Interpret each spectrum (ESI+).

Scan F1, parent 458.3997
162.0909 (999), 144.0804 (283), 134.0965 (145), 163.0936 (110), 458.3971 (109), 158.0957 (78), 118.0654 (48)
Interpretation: Candidate ion formulas, none certain: C30H52NO2+ 0.77. The first would be C30H51NO2 as [M+H]+. Under C30H52NO2+: fragments: 162.0909 C10H12NO+, 158.0957 C11H12N+, 144.0804 C10H10N+, 134.0965 C9H12N+, 118.0654 C8H8N+. Eluted at 19.6 min.

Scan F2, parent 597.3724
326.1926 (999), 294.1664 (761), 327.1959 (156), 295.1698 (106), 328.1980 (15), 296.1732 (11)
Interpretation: Candidate ion formulas, none certain: C31H53N2O9+ 0.08. Eluted at 7.2 min.

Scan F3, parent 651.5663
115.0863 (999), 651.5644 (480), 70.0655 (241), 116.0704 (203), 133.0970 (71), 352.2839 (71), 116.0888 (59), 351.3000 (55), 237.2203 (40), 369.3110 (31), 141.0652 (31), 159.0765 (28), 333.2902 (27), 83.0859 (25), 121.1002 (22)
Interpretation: [M+H]+ of C39H74N2O5; a weak lead is CCCCCCCCC=CCCCCCCCCCCCC(=O)OC(CCCCC)CCCCCC(=O)NC(CCCN)C(=O)O or something close to it. Eluted at 17.7 min.
Assigned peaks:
  70.0655 C4H8N+
  115.0863 C5H11N2O+
  116.0704 C5H10NO2+
  133.0970 C5H13N2O2+
  351.3000 C21H39N2O2+
  352.2839 C21H38NO3+
  651.5644 precursor

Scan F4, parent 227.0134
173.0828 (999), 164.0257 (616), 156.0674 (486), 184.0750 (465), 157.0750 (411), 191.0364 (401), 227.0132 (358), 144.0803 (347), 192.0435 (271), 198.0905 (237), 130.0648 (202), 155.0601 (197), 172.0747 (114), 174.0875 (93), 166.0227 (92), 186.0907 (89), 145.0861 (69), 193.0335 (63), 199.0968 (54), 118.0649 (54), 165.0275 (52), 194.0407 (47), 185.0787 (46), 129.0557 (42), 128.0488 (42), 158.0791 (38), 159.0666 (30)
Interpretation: Mass differences fit HCl to 191.0364. Eluted at 6.7 min.

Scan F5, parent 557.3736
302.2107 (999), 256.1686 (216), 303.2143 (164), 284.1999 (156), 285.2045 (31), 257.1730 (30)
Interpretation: Candidate ion formulas, none certain: C26H58N2O6PS+ 0.32. Eluted at 8.8 min.

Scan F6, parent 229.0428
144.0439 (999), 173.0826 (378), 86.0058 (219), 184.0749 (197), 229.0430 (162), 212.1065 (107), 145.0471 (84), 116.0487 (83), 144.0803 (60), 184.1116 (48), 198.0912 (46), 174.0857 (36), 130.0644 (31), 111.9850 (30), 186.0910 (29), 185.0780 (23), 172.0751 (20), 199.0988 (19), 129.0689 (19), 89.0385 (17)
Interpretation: Likely Indothiazinone, O=C(c1nccs1)c1c[nH]c2ccccc12 (C12H8N2OS, [M+H]+). Likely class: Indoles and derivatives. A better scan would help confirm this. Eluted at 7.5 min.
Assigned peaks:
  86.0058 C3H4NS+
  116.0487 C8H6N+
  144.0439 C9H6NO+ (C3H3NS lost)
  229.0430 precursor
Chance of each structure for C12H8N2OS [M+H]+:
  Indothiazinone, O=C(c1nccs1)c1c[nH]c2ccccc12: 76%
  none of these: 24%

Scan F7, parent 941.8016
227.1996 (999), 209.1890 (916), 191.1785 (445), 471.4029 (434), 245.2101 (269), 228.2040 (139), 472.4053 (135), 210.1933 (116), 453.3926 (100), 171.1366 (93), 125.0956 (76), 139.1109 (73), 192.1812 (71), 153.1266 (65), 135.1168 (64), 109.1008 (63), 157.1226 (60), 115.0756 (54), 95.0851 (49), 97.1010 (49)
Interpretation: By mass alone: 157.1226 C9H17O2+, 135.1168 C10H15+, 115.0756 C6H11O2+, 109.1008 C8H13+. Eluted at 18.5 min.

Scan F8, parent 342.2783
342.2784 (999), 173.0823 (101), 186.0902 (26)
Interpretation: [M+H]+ of C23H35NO; a weak lead is Dihydroevocarpine, CCCCCCCCCCCCCc1cc(=O)c2ccccc2n1C or something close to it. Eluted at 14.2 min.
Assigned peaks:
  173.0823 C11H11NO+•
  186.0902 C12H12NO+
  342.2784 precursor
Chance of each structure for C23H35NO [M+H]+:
  Dihydroevocarpine, CCCCCCCCCCCCCc1cc(=O)c2ccccc2n1C: 37%
  none of these: 63%

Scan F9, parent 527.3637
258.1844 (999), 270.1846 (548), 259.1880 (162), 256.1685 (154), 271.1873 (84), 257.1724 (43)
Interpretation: Best ion formula, uncertain: C35H47N2O2+. Eluted at 9.4 min.
Assigned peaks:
  256.1685 C17H22NO+
  258.1844 C17H24NO+
  270.1846 C18H24NO+

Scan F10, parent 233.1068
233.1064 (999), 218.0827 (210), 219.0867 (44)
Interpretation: Ion C16H13N2+, likely [M+H]+ of C16H12N2; structure open. Eluted at 6.3 min.
Assigned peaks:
  218.0827 C15H10N2+•
  233.1064 precursor
Chance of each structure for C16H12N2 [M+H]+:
  Cryptolepine, Cn1c2c3ccccc3nc-2cc2ccccc21: 18%
  Neocryptolepine, Cn1c2nc3ccccc3c-2cc2ccccc21: 13%
  none of these: 69%

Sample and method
Species: Burkholderia
MS platform: impact
Preparation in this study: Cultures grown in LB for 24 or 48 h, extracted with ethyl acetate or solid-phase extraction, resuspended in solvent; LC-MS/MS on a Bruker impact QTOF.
Sample metadata: time: 48 h; extract: ethyl acetate; medium: LB; strain: Burkholderia ambifaria H14274
Title: Burkholderia trimethoprim LB
Tags: Burkholderia, Trimethoprim
